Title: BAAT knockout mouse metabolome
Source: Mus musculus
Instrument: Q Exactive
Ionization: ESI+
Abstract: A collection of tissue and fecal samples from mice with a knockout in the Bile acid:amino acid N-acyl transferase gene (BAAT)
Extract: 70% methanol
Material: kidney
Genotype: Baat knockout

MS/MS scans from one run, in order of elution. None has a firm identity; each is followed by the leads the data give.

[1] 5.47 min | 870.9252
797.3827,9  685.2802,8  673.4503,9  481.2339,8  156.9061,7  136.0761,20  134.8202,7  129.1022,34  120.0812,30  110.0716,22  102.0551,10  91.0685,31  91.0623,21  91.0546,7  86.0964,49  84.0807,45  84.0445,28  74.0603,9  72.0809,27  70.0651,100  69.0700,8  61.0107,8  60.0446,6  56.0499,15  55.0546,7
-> Fragments with one fitting formula: 136.0761 C8H10NO+, 129.1022 C6H13N2O+, 120.0812 C8H10N+, 102.0551 C4H8NO2+, 91.0546 C7H7+, 86.0964 C5H12N+, 84.0807 C5H10N+, 84.0445 C4H6NO+, 74.0603 C3H8NO+, 72.0809 C4H10N+, 70.0651 C4H8N+, 69.0700 C5H9+, 60.0446 C2H6NO+, 56.0499 C3H6N+, 55.0546 C4H7+. Often a marker: 136.0761 (tyrosine immonium), 120.0812 (phenylalanine immonium), 86.0964 (leucine or isoleucine immonium); isomers are possible.

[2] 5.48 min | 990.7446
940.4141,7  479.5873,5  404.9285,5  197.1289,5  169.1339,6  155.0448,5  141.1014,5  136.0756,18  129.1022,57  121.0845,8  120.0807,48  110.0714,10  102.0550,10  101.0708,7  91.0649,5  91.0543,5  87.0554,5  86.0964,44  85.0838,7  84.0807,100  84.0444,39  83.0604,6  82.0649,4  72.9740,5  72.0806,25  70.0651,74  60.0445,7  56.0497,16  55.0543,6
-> Fragments with one fitting formula: 169.1339 C9H17N2O+, 136.0756 C8H10NO+, 129.1022 C6H13N2O+, 120.0807 C8H10N+, 110.0714 C5H8N3+, 102.0550 C4H8NO2+, 101.0708 C4H9N2O+, 91.0543 C7H7+, 86.0964 C5H12N+, 84.0807 C5H10N+, 84.0444 C4H6NO+, 83.0604 C4H7N2+, 72.0806 C4H10N+, 70.0651 C4H8N+, 60.0445 C2H6NO+, 56.0497 C3H6N+, 55.0543 C4H7+. Often a marker: 136.0756 (tyrosine immonium), 120.0807 (phenylalanine immonium), 86.0964 (leucine or isoleucine immonium); isomers are possible.

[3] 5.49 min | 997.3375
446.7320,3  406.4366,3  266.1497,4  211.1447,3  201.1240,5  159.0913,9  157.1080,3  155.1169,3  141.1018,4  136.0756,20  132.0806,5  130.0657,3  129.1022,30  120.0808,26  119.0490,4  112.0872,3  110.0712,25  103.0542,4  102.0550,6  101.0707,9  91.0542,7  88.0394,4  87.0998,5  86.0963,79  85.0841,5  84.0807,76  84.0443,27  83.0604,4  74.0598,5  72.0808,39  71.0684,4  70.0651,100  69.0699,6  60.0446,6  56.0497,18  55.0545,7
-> Fragments with one fitting formula: 159.0913 C10H11N2+, 136.0756 C8H10NO+, 132.0806 C9H10N+, 129.1022 C6H13N2O+, 120.0808 C8H10N+, 110.0712 C5H8N3+, 102.0550 C4H8NO2+, 101.0707 C4H9N2O+, 91.0542 C7H7+, 86.0963 C5H12N+, 84.0807 C5H10N+, 84.0443 C4H6NO+, 74.0598 C3H8NO+, 72.0808 C4H10N+, 70.0651 C4H8N+, 69.0699 C5H9+, 60.0446 C2H6NO+, 56.0497 C3H6N+, 55.0545 C4H7+. Often a marker: 136.0756 (tyrosine immonium), 120.0808 (phenylalanine immonium), 110.0712 (histidine immonium); isomers are possible.

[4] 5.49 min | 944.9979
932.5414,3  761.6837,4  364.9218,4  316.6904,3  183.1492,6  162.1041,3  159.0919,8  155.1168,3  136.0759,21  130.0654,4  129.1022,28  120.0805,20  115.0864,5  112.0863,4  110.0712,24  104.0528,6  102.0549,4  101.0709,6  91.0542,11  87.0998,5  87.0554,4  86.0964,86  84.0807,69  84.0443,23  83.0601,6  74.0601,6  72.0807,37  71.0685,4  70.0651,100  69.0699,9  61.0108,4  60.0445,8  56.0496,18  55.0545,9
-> Fragments with one fitting formula: 159.0919 C10H11N2+, 136.0759 C8H10NO+, 129.1022 C6H13N2O+, 120.0805 C8H10N+, 115.0864 C5H11N2O+, 110.0712 C5H8N3+, 101.0709 C4H9N2O+, 91.0542 C7H7+, 86.0964 C5H12N+, 84.0807 C5H10N+, 84.0443 C4H6NO+, 83.0601 C4H7N2+, 74.0601 C3H8NO+, 72.0807 C4H10N+, 70.0651 C4H8N+, 69.0699 C5H9+, 60.0445 C2H6NO+, 56.0496 C3H6N+, 55.0545 C4H7+. Often a marker: 136.0759 (tyrosine immonium), 120.0805 (phenylalanine immonium), 110.0712 (histidine immonium); isomers are possible.

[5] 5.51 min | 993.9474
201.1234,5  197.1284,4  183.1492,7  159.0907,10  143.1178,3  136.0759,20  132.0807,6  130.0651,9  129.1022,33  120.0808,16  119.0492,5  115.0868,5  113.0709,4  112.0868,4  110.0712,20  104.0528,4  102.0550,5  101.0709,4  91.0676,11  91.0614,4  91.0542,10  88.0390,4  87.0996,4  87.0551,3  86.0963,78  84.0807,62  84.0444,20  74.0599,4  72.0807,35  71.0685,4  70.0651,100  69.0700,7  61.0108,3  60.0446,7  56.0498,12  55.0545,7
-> Fragments with one fitting formula: 136.0759 C8H10NO+, 132.0807 C9H10N+, 130.0651 C9H8N+, 129.1022 C6H13N2O+, 120.0808 C8H10N+, 115.0868 C5H11N2O+, 110.0712 C5H8N3+, 102.0550 C4H8NO2+, 91.0542 C7H7+, 86.0963 C5H12N+, 84.0807 C5H10N+, 84.0444 C4H6NO+, 72.0807 C4H10N+, 70.0651 C4H8N+, 69.0700 C5H9+, 60.0446 C2H6NO+, 56.0498 C3H6N+, 55.0545 C4H7+. Often a marker: 136.0759 (tyrosine immonium), 120.0808 (phenylalanine immonium), 110.0712 (histidine immonium); isomers are possible.

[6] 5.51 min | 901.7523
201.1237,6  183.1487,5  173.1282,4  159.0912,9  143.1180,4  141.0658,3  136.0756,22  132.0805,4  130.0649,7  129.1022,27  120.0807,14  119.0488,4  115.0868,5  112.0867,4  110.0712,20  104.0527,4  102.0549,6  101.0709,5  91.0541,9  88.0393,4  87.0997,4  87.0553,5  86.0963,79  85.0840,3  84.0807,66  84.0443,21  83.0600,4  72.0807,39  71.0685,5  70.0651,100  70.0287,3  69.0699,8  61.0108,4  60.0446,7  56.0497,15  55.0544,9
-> Fragments with one fitting formula: 159.0912 C10H11N2+, 136.0756 C8H10NO+, 130.0649 C9H8N+, 129.1022 C6H13N2O+, 120.0807 C8H10N+, 110.0712 C5H8N3+, 102.0549 C4H8NO2+, 101.0709 C4H9N2O+, 91.0541 C7H7+, 86.0963 C5H12N+, 84.0807 C5H10N+, 84.0443 C4H6NO+, 72.0807 C4H10N+, 70.0651 C4H8N+, 69.0699 C5H9+, 60.0446 C2H6NO+, 56.0497 C3H6N+, 55.0544 C4H7+. Often a marker: 136.0756 (tyrosine immonium), 110.0712 (histidine immonium), 86.0963 (leucine or isoleucine immonium); isomers are possible.

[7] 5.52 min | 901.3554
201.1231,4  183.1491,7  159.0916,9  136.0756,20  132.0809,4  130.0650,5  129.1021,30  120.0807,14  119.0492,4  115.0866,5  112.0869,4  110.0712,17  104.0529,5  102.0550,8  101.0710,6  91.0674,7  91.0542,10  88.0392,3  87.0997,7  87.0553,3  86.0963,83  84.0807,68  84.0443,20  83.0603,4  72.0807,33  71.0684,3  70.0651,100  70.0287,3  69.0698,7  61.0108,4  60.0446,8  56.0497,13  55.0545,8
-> Fragments with one fitting formula: 159.0916 C10H11N2+, 136.0756 C8H10NO+, 130.0650 C9H8N+, 129.1021 C6H13N2O+, 120.0807 C8H10N+, 110.0712 C5H8N3+, 102.0550 C4H8NO2+, 101.0710 C4H9N2O+, 91.0542 C7H7+, 86.0963 C5H12N+, 84.0807 C5H10N+, 84.0443 C4H6NO+, 72.0807 C4H10N+, 70.0651 C4H8N+, 69.0698 C5H9+, 60.0446 C2H6NO+, 56.0497 C3H6N+, 55.0545 C4H7+. Often a marker: 136.0756 (tyrosine immonium), 110.0712 (histidine immonium), 86.0963 (leucine or isoleucine immonium); isomers are possible.

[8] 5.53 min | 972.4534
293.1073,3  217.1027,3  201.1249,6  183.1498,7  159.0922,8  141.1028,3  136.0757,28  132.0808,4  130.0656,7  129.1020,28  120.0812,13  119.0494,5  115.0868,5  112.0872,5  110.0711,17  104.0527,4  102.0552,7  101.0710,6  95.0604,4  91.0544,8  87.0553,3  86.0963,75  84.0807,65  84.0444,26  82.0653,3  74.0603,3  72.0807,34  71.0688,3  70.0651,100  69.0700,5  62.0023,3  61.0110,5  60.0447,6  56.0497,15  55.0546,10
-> Fragments with one fitting formula: 136.0757 C8H10NO+, 129.1020 C6H13N2O+, 120.0812 C8H10N+, 115.0868 C5H11N2O+, 110.0711 C5H8N3+, 102.0552 C4H8NO2+, 101.0710 C4H9N2O+, 91.0544 C7H7+, 86.0963 C5H12N+, 84.0807 C5H10N+, 84.0444 C4H6NO+, 72.0807 C4H10N+, 70.0651 C4H8N+, 69.0700 C5H9+, 60.0447 C2H6NO+, 56.0497 C3H6N+, 55.0546 C4H7+. Often a marker: 136.0757 (tyrosine immonium), 110.0711 (histidine immonium), 86.0963 (leucine or isoleucine immonium); isomers are possible.

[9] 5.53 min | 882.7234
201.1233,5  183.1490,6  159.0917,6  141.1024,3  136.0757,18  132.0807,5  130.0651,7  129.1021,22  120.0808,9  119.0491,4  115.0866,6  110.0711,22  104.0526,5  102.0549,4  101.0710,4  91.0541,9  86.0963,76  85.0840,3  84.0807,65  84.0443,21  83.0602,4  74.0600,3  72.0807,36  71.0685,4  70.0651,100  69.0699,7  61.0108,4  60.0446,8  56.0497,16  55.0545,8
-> Fragments with one fitting formula: 159.0917 C10H11N2+, 136.0757 C8H10NO+, 130.0651 C9H8N+, 129.1021 C6H13N2O+, 120.0808 C8H10N+, 115.0866 C5H11N2O+, 110.0711 C5H8N3+, 91.0541 C7H7+, 86.0963 C5H12N+, 84.0807 C5H10N+, 84.0443 C4H6NO+, 72.0807 C4H10N+, 70.0651 C4H8N+, 69.0699 C5H9+, 60.0446 C2H6NO+, 56.0497 C3H6N+, 55.0545 C4H7+. Often a marker: 136.0757 (tyrosine immonium), 110.0711 (histidine immonium), 86.0963 (leucine or isoleucine immonium); isomers are possible.

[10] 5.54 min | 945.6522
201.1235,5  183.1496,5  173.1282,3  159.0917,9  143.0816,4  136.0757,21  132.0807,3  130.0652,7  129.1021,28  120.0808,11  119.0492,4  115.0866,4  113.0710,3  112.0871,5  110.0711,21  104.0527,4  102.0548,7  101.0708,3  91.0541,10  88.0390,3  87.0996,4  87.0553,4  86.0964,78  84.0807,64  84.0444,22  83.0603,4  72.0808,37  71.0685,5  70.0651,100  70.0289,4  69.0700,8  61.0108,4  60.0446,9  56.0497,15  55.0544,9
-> Fragments with one fitting formula: 159.0917 C10H11N2+, 136.0757 C8H10NO+, 130.0652 C9H8N+, 129.1021 C6H13N2O+, 120.0808 C8H10N+, 110.0711 C5H8N3+, 102.0548 C4H8NO2+, 91.0541 C7H7+, 86.0964 C5H12N+, 84.0807 C5H10N+, 84.0444 C4H6NO+, 72.0808 C4H10N+, 70.0651 C4H8N+, 69.0700 C5H9+, 60.0446 C2H6NO+, 56.0497 C3H6N+, 55.0544 C4H7+. Often a marker: 136.0757 (tyrosine immonium), 110.0711 (histidine immonium), 86.0964 (leucine or isoleucine immonium); isomers are possible.

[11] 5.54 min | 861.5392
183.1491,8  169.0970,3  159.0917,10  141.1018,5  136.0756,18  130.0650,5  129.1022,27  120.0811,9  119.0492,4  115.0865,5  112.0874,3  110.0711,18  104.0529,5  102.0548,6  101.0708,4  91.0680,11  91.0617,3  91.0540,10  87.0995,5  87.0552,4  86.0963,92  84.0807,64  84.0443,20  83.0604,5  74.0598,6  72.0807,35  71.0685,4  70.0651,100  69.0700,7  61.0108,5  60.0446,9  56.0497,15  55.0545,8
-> Fragments with one fitting formula: 159.0917 C10H11N2+, 141.1018 C7H13N2O+, 136.0756 C8H10NO+, 130.0650 C9H8N+, 129.1022 C6H13N2O+, 120.0811 C8H10N+, 110.0711 C5H8N3+, 102.0548 C4H8NO2+, 91.0540 C7H7+, 86.0963 C5H12N+, 84.0807 C5H10N+, 84.0443 C4H6NO+, 83.0604 C4H7N2+, 74.0598 C3H8NO+, 72.0807 C4H10N+, 70.0651 C4H8N+, 69.0700 C5H9+, 60.0446 C2H6NO+, 56.0497 C3H6N+, 55.0545 C4H7+. Often a marker: 136.0756 (tyrosine immonium), 110.0711 (histidine immonium), 86.0963 (leucine or isoleucine immonium); isomers are possible.

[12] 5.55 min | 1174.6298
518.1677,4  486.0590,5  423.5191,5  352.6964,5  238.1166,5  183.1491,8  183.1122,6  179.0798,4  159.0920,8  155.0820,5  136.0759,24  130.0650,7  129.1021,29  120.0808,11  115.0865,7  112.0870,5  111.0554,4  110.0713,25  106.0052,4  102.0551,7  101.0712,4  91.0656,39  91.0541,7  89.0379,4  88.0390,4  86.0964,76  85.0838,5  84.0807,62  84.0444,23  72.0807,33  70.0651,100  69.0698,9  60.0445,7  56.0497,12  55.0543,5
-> Fragments with one fitting formula: 159.0920 C10H11N2+, 136.0759 C8H10NO+, 130.0650 C9H8N+, 129.1021 C6H13N2O+, 120.0808 C8H10N+, 115.0865 C5H11N2O+, 112.0870 C5H10N3+, 110.0713 C5H8N3+, 102.0551 C4H8NO2+, 91.0541 C7H7+, 86.0964 C5H12N+, 84.0807 C5H10N+, 84.0444 C4H6NO+, 72.0807 C4H10N+, 70.0651 C4H8N+, 69.0698 C5H9+, 60.0445 C2H6NO+, 56.0497 C3H6N+, 55.0543 C4H7+. Often a marker: 136.0759 (tyrosine immonium), 110.0713 (histidine immonium), 86.0964 (leucine or isoleucine immonium); isomers are possible.

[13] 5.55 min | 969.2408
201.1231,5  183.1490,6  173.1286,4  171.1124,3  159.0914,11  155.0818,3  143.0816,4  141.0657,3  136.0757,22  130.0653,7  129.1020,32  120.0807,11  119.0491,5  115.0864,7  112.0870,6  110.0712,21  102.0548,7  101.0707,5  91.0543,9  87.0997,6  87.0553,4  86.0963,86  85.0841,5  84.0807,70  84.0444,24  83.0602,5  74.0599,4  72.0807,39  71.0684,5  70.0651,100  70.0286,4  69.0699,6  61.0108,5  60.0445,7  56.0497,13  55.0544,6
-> Fragments with one fitting formula: 159.0914 C10H11N2+, 136.0757 C8H10NO+, 130.0653 C9H8N+, 129.1020 C6H13N2O+, 120.0807 C8H10N+, 115.0864 C5H11N2O+, 112.0870 C5H10N3+, 110.0712 C5H8N3+, 102.0548 C4H8NO2+, 101.0707 C4H9N2O+, 91.0543 C7H7+, 86.0963 C5H12N+, 84.0807 C5H10N+, 84.0444 C4H6NO+, 72.0807 C4H10N+, 70.0651 C4H8N+, 69.0699 C5H9+, 60.0445 C2H6NO+, 56.0497 C3H6N+, 55.0544 C4H7+. Often a marker: 136.0757 (tyrosine immonium), 110.0712 (histidine immonium), 86.0963 (leucine or isoleucine immonium); isomers are possible.

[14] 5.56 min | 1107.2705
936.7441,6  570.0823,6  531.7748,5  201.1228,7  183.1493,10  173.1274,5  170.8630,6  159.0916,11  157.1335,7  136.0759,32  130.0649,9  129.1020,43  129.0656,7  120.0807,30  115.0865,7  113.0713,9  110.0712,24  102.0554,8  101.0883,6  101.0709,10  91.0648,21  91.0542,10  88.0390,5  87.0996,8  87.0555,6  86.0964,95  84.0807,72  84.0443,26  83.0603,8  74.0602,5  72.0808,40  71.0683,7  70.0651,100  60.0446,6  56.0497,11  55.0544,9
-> Fragments with one fitting formula: 159.0916 C10H11N2+, 157.1335 C8H17N2O+, 136.0759 C8H10NO+, 130.0649 C9H8N+, 129.1020 C6H13N2O+, 129.0656 C5H9N2O2+, 120.0807 C8H10N+, 115.0865 C5H11N2O+, 113.0713 C5H9N2O+, 110.0712 C5H8N3+, 102.0554 C4H8NO2+, 101.0709 C4H9N2O+, 91.0542 C7H7+, 88.0390 C3H6NO2+, 87.0555 C3H7N2O+, 86.0964 C5H12N+, 84.0807 C5H10N+, 84.0443 C4H6NO+, 83.0603 C4H7N2+, 74.0602 C3H8NO+, 72.0808 C4H10N+, 70.0651 C4H8N+, 60.0446 C2H6NO+, 56.0497 C3H6N+, 55.0544 C4H7+. Often a marker: 136.0759 (tyrosine immonium), 120.0807 (phenylalanine immonium), 110.0712 (histidine immonium); isomers are possible.

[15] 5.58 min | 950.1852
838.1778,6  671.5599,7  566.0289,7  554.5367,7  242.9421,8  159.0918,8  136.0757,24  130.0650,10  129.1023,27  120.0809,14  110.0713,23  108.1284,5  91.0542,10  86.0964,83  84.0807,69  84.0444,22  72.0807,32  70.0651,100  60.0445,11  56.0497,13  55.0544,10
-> Fragments with one fitting formula: 159.0918 C10H11N2+, 136.0757 C8H10NO+, 130.0650 C9H8N+, 129.1023 C6H13N2O+, 120.0809 C8H10N+, 110.0713 C5H8N3+, 91.0542 C7H7+, 86.0964 C5H12N+, 84.0807 C5H10N+, 84.0444 C4H6NO+, 72.0807 C4H10N+, 70.0651 C4H8N+, 60.0445 C2H6NO+, 56.0497 C3H6N+, 55.0544 C4H7+. Often a marker: 136.0757 (tyrosine immonium), 110.0713 (histidine immonium), 86.0964 (leucine or isoleucine immonium); isomers are possible.

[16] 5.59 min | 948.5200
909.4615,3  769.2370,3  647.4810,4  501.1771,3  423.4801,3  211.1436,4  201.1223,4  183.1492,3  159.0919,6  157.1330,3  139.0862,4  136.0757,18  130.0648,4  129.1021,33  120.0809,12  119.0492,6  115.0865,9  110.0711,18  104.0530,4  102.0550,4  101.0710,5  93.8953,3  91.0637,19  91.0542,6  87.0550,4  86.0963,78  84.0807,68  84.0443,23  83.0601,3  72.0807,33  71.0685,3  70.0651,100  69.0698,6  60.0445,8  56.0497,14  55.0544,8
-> Fragments with one fitting formula: 159.0919 C10H11N2+, 136.0757 C8H10NO+, 129.1021 C6H13N2O+, 120.0809 C8H10N+, 115.0865 C5H11N2O+, 110.0711 C5H8N3+, 91.0542 C7H7+, 86.0963 C5H12N+, 84.0807 C5H10N+, 84.0443 C4H6NO+, 72.0807 C4H10N+, 70.0651 C4H8N+, 69.0698 C5H9+, 60.0445 C2H6NO+, 56.0497 C3H6N+, 55.0544 C4H7+. Often a marker: 136.0757 (tyrosine immonium), 110.0711 (histidine immonium), 86.0963 (leucine or isoleucine immonium); isomers are possible.
